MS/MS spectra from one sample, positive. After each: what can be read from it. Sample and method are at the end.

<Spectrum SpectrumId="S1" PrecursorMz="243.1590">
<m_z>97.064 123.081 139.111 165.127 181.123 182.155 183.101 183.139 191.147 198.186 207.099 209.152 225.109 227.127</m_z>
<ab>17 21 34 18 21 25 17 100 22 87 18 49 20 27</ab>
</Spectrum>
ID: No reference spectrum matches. No confident formula. Precursor loses C2H4O2 to 183.139. RT = 196 s

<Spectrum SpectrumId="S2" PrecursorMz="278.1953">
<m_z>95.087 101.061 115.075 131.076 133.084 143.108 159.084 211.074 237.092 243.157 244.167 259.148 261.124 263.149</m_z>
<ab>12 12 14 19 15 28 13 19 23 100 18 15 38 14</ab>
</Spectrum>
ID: Tentative composition C13H28NO5+. This scan alone may not settle the call. Much of the strong signal is not assigned to this ion. RT = 175 s

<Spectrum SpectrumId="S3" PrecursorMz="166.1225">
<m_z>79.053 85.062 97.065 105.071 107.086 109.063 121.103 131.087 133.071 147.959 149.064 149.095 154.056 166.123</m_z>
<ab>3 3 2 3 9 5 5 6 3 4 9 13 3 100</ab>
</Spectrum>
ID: Ion formula C10H16NO+; adduct and structure open. RT = 160 s

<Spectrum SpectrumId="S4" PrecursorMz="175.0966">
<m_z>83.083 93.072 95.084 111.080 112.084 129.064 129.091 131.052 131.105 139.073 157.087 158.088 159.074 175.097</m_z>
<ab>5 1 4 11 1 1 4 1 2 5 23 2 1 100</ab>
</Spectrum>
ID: Ion C8H15O4+, likely [M+H]+ of C8H14O4; structure open. This scan alone may not settle the call. Confidence 0.81. RT = 163 s.
Chance of each structure for C8H14O4 [M+H]+: Suberic acid, O=C(O)CCCCCCC(=O)O 0.17; something else 0.83
Annotated peaks: 111.080: C7H11O+ loss of CH2O2 + H2O; 129.091: C7H13O2+ loss of CH2O2; 157.087: C8H13O3+ loss of H2O; 175.097: C8H15O4+ precursor

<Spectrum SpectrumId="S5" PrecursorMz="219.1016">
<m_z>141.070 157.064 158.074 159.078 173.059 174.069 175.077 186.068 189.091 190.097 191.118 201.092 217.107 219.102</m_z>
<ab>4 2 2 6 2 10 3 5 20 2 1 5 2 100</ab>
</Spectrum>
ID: Ion C13H15O3+, likely [M+H]+ of C13H14O3; structure open. Confidence 0.79. RT = 171 s.
Annotated peaks: 141.070: C11H9+ loss of C2H6O3; 157.064: C11H9O+ loss of C2H6O2; 173.059: C11H9O2+ loss of C2H6O; 174.069: C11H10O2+•; 175.077: C11H11O2+ loss of C2H4O; 186.068: C12H10O2+•; 189.091: C12H13O2+ loss of CH2O; 201.092: C13H13O2+ loss of H2O; 219.102: C13H15O3+ precursor

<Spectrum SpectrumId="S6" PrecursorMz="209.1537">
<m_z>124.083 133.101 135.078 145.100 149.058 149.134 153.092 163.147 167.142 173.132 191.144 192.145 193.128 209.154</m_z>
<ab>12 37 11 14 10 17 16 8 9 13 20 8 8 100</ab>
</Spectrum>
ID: Ion formula C13H21O2+; adduct and structure open. RT = 185 s

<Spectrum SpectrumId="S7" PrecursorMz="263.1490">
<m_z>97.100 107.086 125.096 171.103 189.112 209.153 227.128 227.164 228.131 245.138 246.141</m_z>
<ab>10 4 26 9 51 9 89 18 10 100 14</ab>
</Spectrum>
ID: Tentatively the lipid MG 9:1;O2 (C12H22O6, [M+H]+). Confidence 0.51. RT = 186 s.
Annotated peaks: 97.100: C7H13+; 107.086: C8H11+; 125.096: C8H13O+; 189.112: C9H17O4+ loss of C3H6O2; 227.128: C12H19O4+ loss of 2 H2O; 245.138: C12H21O5+ loss of H2O

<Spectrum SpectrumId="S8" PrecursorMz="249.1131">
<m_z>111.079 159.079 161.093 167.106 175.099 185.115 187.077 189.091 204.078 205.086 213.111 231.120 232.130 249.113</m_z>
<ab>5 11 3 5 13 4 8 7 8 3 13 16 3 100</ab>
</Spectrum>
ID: Tentative composition C14H17O4+. This scan alone may not settle the call. RT = 162 s

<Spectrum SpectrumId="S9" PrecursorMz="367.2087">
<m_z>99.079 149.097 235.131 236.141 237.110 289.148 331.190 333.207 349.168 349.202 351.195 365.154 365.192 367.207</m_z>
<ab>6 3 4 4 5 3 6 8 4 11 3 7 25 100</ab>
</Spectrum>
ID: Tentative composition C18H32NaO6+. This scan alone may not settle the call. RT = 196 s

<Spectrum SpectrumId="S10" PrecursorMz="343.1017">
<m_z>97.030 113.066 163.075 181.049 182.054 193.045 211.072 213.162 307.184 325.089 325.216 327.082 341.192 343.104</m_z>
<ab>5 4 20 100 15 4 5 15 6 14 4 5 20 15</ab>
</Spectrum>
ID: Tentative composition C15H19O9+. This scan alone may not settle the call. Confidence 0.81. RT = 173 s.
Annotated peaks: 163.075: C10H11O2+; 181.049: C9H9O4+; 325.089: C15H17O8+ loss of H2O; 343.104: C15H19O9+ precursor

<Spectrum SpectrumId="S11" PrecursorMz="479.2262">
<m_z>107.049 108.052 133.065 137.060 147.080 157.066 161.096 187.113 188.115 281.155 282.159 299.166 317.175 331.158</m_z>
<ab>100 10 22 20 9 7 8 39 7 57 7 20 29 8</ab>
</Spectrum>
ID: [M+H]+ of C25H34O9; a weak lead is OCC1OC(OC(CCc2ccc(O)cc2)CC(O)CCc2ccc(O)cc2)C(O)C(O)C1O or something close to it. Class: Diarylheptanoids. Confidence 0.51. RT = 196 s.
Chance of each structure for C25H34O9 [M+H]+: OCC1OC(OC(CCc2ccc(O)cc2)CC(O)CCc2ccc(O)cc2)C(O)C(O)C1O 0.32; OCC1OC(OC(CCc2ccc(O)cc2)C(O)CCCc2ccc(O)cc2)C(O)C(O)C1O 0.04; something else 0.64
Annotated peaks: 107.049: C7H7O+; 133.065: C9H9O+; 137.060: C8H9O2+; 147.080: C10H11O+; 157.066: C11H9O+; 161.096: C11H13O+; 187.113: C13H15O+; 281.155: C19H21O2+; 299.166: C19H23O3+; 317.175: C19H25O4+

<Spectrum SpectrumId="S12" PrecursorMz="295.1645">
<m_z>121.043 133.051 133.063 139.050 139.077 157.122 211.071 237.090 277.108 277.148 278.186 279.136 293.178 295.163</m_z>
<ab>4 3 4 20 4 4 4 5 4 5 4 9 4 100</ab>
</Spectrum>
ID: Ion C15H23N2O4+, likely [M+H]+ of C15H22N2O4; structure open. This scan alone may not settle the call. Confidence 0.72. RT = 182 s.
Annotated peaks: 133.051: C5H9O4+; 139.050: C6H7N2O2+; 139.077: C8H11O2+; 157.122: C9H17O2+; 211.071: C9H11N2O4+ loss of C6H12; 279.136: C14H19N2O4+ loss of CH4; 295.163: C15H23N2O4+ precursor

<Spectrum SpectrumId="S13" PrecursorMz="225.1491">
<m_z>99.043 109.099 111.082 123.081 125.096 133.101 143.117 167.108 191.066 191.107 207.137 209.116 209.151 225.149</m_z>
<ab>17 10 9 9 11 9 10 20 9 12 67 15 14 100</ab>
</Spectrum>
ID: Tentative composition C13H21O3+. Confidence 0.88. RT = 195 s.
Annotated peaks: 99.043: C5H7O2+; 123.081: C8H11O+; 125.096: C8H13O+; 133.101: C10H13+ loss of C3H8O3; 191.107: C12H15O2+ loss of CH6O; 207.137: C13H19O2+ loss of H2O; 209.116: C12H17O3+ loss of CH4; 225.149: C13H21O3+ precursor

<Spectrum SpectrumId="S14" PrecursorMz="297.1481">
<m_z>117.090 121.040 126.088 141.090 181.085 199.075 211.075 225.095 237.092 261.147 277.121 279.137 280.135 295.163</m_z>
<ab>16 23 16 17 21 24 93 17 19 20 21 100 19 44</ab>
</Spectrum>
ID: Ion formula C19H21O3+; adduct and structure open. RT = 173 s

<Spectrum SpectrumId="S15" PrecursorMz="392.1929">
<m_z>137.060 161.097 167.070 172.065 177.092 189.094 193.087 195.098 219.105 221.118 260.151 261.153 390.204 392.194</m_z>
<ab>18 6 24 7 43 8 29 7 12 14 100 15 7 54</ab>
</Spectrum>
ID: Probably not a sample metabolite as such: magnesium adduct ion, MgC16H33N2O5Cl+. Confidence 0.54. RT = 184 s

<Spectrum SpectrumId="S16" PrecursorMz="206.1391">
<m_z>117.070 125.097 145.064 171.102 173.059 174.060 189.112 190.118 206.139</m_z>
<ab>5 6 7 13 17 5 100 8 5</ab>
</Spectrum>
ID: Likely Azelaic acid, O=C(O)CCCCCCCC(=O)O (C9H16O4, [M+NH4]+). Class: Fatty Acyls. Confidence 0.83. RT = 193 s.
Chance of each structure for C9H16O4 [M+NH4]+: Azelaic acid, O=C(O)CCCCCCCC(=O)O 0.83; something else 0.17
Annotated peaks: 117.070: C9H9+ loss of H11NO4; 125.097: C8H13O+ loss of CH7NO3; 171.102: C9H15O3+ loss of H2O + NH3; 189.112: C9H17O4+ loss of NH3; 206.139: C9H20NO4+ precursor

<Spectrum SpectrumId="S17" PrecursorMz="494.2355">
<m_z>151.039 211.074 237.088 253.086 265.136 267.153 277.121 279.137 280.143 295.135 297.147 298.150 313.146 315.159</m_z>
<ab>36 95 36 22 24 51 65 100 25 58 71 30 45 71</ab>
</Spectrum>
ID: Tentative composition C25H36NO9+. RT = 173 s

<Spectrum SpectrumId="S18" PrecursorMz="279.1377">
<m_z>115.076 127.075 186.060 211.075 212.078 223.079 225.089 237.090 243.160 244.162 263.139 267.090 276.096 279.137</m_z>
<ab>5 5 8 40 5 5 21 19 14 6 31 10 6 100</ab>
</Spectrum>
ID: Tentative composition C19H19O2+. RT = 172 s

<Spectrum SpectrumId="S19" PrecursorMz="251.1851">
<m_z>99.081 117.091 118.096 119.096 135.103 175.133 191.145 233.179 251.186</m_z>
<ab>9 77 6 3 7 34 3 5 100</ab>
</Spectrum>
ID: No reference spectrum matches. Tentative formulas, best first: C12H27O5+ (score 0.56, explains 45%). Top candidate: [M+H]+ of C12H26O5. Under C12H27O5+: peaks explained: 175.133 C9H19O3+, 135.103 C6H15O3+, 117.091 C6H13O2+, 99.081 C6H11O+. RT = 175 s

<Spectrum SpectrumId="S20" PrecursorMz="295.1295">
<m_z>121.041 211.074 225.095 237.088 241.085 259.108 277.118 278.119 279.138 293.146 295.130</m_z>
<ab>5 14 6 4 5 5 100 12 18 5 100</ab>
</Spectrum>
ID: Tentative composition C14H19N2O5+. Confidence 0.59. RT = 169 s.
Annotated peaks: 237.088: C11H13N2O4+ loss of C3H6O; 259.108: C14H15N2O3+ loss of 2 H2O; 277.118: C14H17N2O4+ loss of H2O; 295.130: C14H19N2O5+ precursor

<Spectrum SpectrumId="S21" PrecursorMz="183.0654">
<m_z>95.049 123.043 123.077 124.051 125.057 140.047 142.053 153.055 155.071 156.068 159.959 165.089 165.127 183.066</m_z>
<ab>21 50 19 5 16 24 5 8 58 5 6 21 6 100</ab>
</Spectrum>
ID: Ion C9H11O4+, likely [M+H]+ of C9H10O4; structure open. This scan alone may not settle the call. Confidence 0.92. RT = 159 s.
Chance of each structure for C9H10O4 [M+H]+: Syringaldehyde, COc1cc(C=O)cc(OC)c1O 0.26; 5-hydroxy-2,4-dimethoxybenzaldehyde, COc1cc(OC)c(C=O)cc1O 0.03; 4-hydroxy-2,5-dimethoxybenzaldehyde, COc1cc(C=O)c(OC)cc1O 0.03; something else 0.68
Annotated peaks: 95.049: C6H7O+ loss of C3H4O3; 123.043: C7H7O2+ loss of C2H4O2; 140.047: C7H8O3+•; 153.055: C8H9O3+ loss of CH2O; 155.071: C8H11O3+ loss of CO; 183.066: C9H11O4+ precursor

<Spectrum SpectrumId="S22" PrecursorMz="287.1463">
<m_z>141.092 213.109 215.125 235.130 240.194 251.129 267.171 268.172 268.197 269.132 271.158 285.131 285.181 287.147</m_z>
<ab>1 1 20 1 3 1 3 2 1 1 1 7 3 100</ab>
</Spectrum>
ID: Tentative composition C12H24NaO6+. Confidence 0.61. RT = 175 s.
Annotated peaks: 141.092: C8H13O2+; 213.109: C9H18NaO4+ loss of C3H6O2; 215.125: C9H20NaO4+ loss of C3H4O2; 287.147: C12H24NaO6+ precursor

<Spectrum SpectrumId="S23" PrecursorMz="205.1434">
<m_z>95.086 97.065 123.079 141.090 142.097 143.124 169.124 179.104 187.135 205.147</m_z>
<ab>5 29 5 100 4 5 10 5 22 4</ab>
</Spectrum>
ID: Ion C10H21O4+, likely [M+H]+ of C10H20O4; structure open. This scan alone may not settle the call. Confidence 0.91. RT = 169 s.
Annotated peaks: 95.086: C7H11+; 97.065: C6H9O+; 141.090: C8H13O2+ loss of C2H8O2

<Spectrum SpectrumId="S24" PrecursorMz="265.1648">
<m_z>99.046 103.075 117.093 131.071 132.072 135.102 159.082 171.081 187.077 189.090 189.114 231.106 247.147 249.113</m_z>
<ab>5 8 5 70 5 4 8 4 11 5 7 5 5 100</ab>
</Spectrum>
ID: Tentative composition C12H25O6+. This spectrum alone may not be enough to confirm it. Much of the strong signal is not assigned to this ion. RT = 177 s

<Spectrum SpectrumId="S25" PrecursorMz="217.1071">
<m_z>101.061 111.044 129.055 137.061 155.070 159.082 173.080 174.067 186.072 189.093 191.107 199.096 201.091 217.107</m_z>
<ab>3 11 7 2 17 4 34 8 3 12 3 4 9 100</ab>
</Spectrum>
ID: Tentative composition C10H17O5+. Confidence 0.68. RT = 170 s.
Chance of each structure: Lactone G (AA-DEG), O=C1CCCCC(=O)OCCOCCO1 as [M+H]+ 0.07; 6-[2-(2-hydroxyethoxy)ethoxy]-6-oxohexanoic acid, O=C(O)CCCCC(=O)OCCOCCO as [M+H-H2O]+ 0.05; something else 0.88
Annotated peaks: 111.044: C6H7O2+; 129.055: C6H9O3+ loss of C4H8O2; 155.070: C8H11O3+ loss of C2H6O2; 173.080: C8H13O4+ loss of C2H4O; 199.096: C10H15O4+ loss of H2O; 217.107: C10H17O5+ precursor

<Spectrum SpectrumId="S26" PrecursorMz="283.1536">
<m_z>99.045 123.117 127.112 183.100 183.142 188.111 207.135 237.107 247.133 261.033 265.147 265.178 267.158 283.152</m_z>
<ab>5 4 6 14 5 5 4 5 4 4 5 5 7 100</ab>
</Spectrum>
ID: Ion C15H23O5+, likely [M+H]+ of C15H22O5; structure open. RT = 196 s

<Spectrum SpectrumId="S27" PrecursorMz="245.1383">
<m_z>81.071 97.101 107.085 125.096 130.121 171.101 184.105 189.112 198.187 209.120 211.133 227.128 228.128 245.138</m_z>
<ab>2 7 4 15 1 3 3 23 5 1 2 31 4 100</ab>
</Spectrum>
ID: Ion formula C12H21O5+; adduct and structure open. Confidence 0.96. RT = 186 s.
Annotated peaks: 81.071: C6H9+; 97.101: C7H13+; 107.085: C8H11+; 125.096: C8H13O+; 171.101: C9H15O3+ loss of C3H6O2; 189.112: C9H17O4+ loss of C3H4O; 227.128: C12H19O4+ loss of H2O; 245.138: C12H21O5+ precursor

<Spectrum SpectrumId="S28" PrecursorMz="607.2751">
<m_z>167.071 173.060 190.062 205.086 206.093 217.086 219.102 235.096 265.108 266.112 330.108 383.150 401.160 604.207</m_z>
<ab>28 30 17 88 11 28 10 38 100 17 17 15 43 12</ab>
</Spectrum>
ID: Ion C31H43O12+, likely [M+H]+ of C31H42O12; structure open. Confidence 0.78. RT = 193 s.
Annotated peaks: 167.071: C9H11O3+; 173.060: C11H9O2+; 190.062: C11H10O3+•; 205.086: C12H13O3+; 206.093: C12H14O3+•; 217.086: C13H13O3+; 219.102: C13H15O3+; 235.096: C13H15O4+; 265.108: C14H17O5+; 330.108: C18H18O6+•; 383.150: C22H23O6+; 401.160: C22H25O7+

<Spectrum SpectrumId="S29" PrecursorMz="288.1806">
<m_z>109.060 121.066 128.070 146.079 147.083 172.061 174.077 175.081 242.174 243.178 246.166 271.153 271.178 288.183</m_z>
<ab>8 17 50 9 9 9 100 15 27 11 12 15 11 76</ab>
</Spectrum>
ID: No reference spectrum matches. Tentative formulas, best first: C14H26NO5+ (score 0.86, explains 51%). Top candidate: [M+H]+ of C14H25NO5. Under C14H26NO5+: fragment formulas: 271.153 C14H23O5+, 242.174 C13H24NO3+, 174.077 C7H12NO4+, 172.061 C7H10NO4+, 128.070 C6H10NO2+. Precursor loses NH3 to 271.153, CH2O2 to 242.174. RT = 159 s

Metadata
Species named by the depositors: Homo sapiens
MS platform: maXis
Preparation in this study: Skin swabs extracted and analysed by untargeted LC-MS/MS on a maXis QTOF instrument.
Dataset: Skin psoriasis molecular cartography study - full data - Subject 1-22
